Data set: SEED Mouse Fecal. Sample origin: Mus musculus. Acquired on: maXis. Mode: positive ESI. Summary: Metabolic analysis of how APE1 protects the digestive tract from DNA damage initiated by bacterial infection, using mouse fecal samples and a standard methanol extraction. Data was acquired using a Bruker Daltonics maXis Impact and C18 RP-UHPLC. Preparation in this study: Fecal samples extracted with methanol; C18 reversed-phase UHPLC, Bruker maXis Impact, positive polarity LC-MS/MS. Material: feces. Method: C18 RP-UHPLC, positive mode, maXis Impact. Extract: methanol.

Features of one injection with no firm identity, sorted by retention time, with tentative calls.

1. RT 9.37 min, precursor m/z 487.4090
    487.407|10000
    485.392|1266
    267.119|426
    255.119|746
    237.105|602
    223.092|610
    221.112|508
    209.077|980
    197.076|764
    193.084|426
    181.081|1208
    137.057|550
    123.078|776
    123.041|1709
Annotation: Unassigned.

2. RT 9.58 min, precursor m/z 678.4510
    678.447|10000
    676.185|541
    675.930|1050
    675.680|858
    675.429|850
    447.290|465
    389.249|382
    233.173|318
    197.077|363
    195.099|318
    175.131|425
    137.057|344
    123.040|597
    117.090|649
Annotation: No annotation.

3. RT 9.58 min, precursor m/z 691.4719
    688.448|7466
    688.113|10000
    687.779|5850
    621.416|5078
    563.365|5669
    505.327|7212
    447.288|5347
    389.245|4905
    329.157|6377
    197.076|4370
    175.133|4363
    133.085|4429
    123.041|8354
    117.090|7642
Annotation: No confident match or formula.

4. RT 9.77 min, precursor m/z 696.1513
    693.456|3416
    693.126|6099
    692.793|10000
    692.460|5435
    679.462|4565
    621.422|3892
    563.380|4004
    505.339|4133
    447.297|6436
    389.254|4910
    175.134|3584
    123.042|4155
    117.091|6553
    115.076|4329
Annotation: By mass alone: 117.091 C6H13O2+, 115.076 C6H11O2+.

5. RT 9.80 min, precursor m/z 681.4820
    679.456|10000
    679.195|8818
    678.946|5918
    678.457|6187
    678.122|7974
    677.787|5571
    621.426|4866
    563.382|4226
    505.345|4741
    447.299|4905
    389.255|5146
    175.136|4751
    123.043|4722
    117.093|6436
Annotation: No confident match or formula.

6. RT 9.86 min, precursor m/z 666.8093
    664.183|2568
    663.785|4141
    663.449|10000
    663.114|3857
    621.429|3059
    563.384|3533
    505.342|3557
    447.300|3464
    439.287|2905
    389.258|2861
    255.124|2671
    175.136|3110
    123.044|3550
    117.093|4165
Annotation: By mass alone: 123.044 C7H7O2+.

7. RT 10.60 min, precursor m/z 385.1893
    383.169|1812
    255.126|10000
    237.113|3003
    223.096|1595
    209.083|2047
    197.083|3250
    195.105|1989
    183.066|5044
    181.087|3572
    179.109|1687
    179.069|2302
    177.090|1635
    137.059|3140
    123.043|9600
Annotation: Reads as calcium adduct ion (CaC17H33N2O3S+).

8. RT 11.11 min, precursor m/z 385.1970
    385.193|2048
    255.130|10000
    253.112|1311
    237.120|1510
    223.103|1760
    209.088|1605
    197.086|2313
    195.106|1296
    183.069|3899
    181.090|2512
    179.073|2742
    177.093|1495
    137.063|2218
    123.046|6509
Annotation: Not annotated.

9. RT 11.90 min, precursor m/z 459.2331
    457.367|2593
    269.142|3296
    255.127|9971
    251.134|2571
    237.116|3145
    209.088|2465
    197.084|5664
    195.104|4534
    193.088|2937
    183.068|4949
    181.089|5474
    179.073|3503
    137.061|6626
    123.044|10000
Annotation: By mass alone: 123.044 C7H7O2+.

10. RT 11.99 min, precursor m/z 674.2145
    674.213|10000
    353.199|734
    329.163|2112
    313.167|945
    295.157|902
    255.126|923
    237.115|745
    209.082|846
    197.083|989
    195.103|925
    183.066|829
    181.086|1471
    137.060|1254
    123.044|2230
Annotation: By mass alone: 137.060 C8H9O2+, 123.044 C7H7O2+.

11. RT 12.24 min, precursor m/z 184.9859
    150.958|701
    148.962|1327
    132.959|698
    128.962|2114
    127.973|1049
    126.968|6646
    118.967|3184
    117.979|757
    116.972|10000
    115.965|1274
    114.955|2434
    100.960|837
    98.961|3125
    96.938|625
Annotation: Reads as inorganic or metal-containing ion.

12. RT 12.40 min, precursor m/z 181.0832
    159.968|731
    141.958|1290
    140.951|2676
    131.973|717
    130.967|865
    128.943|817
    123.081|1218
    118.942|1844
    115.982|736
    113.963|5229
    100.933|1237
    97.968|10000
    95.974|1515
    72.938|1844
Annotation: Reads as inorganic or metal-containing ion.

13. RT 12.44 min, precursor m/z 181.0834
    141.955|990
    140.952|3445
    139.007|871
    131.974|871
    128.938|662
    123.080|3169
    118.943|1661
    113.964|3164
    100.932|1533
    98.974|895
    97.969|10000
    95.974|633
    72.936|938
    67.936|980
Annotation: Reads as inorganic or metal-containing ion.
